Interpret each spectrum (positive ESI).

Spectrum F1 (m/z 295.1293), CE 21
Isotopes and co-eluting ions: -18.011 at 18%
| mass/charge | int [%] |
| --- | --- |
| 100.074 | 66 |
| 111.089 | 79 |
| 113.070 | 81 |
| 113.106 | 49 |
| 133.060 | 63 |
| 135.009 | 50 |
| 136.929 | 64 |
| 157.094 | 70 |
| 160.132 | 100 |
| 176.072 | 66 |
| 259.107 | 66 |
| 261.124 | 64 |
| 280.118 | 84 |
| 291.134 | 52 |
Mass differences fit 2 H2O to 259.107. Fragments with one fitting formula: 113.106 C6H13N2+, 113.070 C5H9N2O+. Ranked ion formulas (unconfirmed): C11H23N2O5S+ 0.14. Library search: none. It comes off at 13.3 min.

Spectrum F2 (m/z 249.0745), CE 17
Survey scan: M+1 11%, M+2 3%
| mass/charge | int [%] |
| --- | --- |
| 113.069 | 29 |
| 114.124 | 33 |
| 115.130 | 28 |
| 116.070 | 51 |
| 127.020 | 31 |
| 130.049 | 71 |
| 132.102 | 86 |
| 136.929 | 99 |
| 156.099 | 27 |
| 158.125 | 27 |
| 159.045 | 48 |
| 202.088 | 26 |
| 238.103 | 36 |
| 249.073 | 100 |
Fragments with one fitting formula: 130.049 C5H8NO3+, 116.070 C5H10NO2+. No confident formula. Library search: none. It comes off at 13.4 min.

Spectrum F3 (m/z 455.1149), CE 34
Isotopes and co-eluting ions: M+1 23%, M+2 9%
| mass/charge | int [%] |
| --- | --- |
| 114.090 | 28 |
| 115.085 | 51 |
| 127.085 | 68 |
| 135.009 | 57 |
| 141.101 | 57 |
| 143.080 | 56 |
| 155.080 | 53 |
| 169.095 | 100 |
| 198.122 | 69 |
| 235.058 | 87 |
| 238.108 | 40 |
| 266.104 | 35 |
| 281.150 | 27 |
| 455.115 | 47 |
Fragments with one fitting formula: 143.080 C6H11N2O2+, 115.085 C5H11N2O+. Ranked ion formulas (unconfirmed): C14H24N4O11P+ 0.28. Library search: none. It comes off at 13.4 min.

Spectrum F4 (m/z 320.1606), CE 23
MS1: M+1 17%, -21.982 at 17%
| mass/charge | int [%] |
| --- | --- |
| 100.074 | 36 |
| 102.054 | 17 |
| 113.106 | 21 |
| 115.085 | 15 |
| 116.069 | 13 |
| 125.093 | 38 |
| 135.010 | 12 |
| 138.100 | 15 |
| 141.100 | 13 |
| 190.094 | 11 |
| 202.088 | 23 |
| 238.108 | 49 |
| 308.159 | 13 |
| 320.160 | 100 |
Ranked ion formulas (unconfirmed): C13H26N3O4S+ 0.54. If right, neutral C13H25N3O4S, [M+H]+. If C13H26N3O4S+: fragments: 238.108 C9H20NO4S+, 202.088 C9H16NO2S+, 141.100 C7H13N2O+, 138.100 C7H12N3+, 135.010 C4H7O3S+, 116.069 C5H10NO2+, 115.085 C5H11N2O+, 113.106 C6H13N2+, 102.054 C4H8NO2+, 100.074 C5H10NO+. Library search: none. It comes off at 13.4 min.

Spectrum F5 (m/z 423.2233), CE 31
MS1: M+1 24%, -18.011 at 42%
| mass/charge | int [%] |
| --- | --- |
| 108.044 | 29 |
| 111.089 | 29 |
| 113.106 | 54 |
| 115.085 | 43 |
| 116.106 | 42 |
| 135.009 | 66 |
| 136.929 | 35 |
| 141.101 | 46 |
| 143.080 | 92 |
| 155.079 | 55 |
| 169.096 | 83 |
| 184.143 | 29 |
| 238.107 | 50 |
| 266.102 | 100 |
Fragments with one fitting formula: 143.080 C6H11N2O2+, 115.085 C5H11N2O+, 113.106 C6H13N2+, 108.044 C6H6NO+. No confident formula. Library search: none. It comes off at 13.5 min.

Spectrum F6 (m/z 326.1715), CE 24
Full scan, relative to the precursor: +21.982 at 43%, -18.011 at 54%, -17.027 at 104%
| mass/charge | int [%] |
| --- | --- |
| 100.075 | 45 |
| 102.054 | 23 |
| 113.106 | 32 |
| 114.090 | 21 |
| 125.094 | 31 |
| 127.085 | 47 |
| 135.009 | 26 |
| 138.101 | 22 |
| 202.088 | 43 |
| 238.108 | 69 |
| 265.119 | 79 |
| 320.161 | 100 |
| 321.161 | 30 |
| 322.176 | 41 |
Fragments with one fitting formula: 138.101 C7H12N3+, 113.106 C6H13N2+, 102.054 C4H8NO2+. No confident formula. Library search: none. It comes off at 13.5 min.

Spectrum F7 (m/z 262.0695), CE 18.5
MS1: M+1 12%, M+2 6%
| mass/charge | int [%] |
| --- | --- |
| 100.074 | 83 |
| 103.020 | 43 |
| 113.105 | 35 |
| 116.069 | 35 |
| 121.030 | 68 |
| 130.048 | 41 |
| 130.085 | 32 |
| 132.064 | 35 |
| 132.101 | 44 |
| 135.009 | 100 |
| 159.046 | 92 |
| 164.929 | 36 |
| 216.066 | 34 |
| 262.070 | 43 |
Fragments with one fitting formula: 130.048 C5H8NO3+. No confident formula. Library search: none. It comes off at 13.5 min.

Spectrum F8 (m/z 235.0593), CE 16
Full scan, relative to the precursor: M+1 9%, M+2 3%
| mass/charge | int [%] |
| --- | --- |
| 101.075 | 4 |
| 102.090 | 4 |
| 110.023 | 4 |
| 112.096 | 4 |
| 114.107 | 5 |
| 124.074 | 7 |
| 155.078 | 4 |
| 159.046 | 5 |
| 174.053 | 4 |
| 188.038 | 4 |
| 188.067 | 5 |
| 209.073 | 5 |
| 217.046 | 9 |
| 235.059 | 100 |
Fragments with one fitting formula: 110.023 C5H4NO2+. No confident formula. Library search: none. It comes off at 13.5 min.

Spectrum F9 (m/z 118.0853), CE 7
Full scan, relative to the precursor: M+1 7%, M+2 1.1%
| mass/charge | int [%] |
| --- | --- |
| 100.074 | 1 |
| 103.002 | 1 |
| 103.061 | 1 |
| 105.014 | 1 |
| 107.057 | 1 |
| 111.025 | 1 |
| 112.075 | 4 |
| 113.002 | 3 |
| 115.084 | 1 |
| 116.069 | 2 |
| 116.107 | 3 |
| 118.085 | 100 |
Ion formula C5H12NO2+; adduct and structure open. This scan alone may not settle the call. It comes off at 13.5 min.

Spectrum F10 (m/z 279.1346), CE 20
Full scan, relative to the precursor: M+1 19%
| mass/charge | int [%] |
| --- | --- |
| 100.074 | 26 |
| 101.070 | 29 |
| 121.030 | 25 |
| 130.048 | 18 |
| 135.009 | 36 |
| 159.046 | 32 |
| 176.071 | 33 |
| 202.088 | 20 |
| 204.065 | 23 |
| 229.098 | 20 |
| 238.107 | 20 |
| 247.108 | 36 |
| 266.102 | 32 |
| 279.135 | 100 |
Mass differences fit CH4O to 247.108. Ranked ion formulas (unconfirmed): C11H23N2O4S+ 0.70. If right, neutral C11H22N2O4S, [M+H]+. If C11H23N2O4S+: peaks explained: 247.108 C10H19N2O3S+, 238.107 C9H20NO4S+, 229.098 C10H17N2O2S+, 202.088 C9H16NO2S+, 176.071 C7H14NO2S+, 159.046 C7H11O2S+, 135.009 C4H7O3S+, 130.048 C5H8NO3+, 121.030 C4H9O2S+, 101.070 C4H9N2O+, 100.074 C5H10NO+. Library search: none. It comes off at 13.5 min.

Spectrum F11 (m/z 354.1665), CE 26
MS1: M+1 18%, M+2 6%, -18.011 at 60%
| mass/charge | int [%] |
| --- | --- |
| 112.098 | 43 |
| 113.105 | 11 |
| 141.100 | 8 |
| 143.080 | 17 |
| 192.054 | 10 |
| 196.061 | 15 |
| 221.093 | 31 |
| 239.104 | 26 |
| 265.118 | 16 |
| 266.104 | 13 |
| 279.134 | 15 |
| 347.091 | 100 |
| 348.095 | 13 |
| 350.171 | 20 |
Mass differences fit C2H5NO2 to 279.134. Fragments with one fitting formula: 143.080 C6H11N2O2+. No confident formula. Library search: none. It comes off at 13.6 min.

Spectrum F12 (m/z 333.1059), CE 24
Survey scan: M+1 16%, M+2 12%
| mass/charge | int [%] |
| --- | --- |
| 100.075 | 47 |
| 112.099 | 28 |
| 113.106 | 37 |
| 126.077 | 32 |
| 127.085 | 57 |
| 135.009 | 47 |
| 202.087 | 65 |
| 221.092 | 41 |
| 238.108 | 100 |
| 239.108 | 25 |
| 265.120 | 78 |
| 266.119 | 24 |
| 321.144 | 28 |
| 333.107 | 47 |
Fragments with one fitting formula: 113.106 C6H13N2+. No confident formula. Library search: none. It comes off at 13.6 min.

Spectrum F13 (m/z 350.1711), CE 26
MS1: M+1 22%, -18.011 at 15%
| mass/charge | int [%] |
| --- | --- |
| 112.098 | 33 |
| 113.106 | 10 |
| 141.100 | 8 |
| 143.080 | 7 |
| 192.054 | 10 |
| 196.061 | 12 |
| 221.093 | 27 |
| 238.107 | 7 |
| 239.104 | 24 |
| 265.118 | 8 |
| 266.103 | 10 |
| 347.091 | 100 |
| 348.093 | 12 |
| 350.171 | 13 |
Fragments with one fitting formula: 143.080 C6H11N2O2+, 113.106 C6H13N2+. No confident formula. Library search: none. It comes off at 13.6 min.

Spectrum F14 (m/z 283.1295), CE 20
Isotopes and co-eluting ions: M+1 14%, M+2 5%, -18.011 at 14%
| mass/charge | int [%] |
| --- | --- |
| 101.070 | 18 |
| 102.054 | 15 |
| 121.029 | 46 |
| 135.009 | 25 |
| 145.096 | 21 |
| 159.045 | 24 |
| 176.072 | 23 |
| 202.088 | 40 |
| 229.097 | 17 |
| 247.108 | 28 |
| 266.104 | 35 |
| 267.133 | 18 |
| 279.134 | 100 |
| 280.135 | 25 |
Reads as metal adduct ion. It comes off at 13.7 min.

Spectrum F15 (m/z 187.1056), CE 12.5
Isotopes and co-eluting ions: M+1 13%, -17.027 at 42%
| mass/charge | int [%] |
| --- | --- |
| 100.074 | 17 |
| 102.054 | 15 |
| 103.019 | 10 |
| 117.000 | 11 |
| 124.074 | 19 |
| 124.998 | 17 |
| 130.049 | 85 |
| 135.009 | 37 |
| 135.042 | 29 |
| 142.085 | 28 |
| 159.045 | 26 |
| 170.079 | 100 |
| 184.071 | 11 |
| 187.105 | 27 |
Tentative composition C8H15N2O3+. The call may need more than this one scan. It comes off at 13.7 min.
Peaks: 187.105: precursor; 170.079: C8H12NO3+; 142.085: C7H12NO2+; 130.049: C5H8NO3+; 124.074: C7H10NO+; 102.054: C4H8NO2+; 100.074: C5H10NO+

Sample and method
Sample origin: Homo sapiens
Acquired on: Agilent 6550 QTOF
Sample: material: follicular fluid; method: HILIC positive mode; clinical group: unexplained infertility; fertility status: UI; sample source: Follicular fluid
Data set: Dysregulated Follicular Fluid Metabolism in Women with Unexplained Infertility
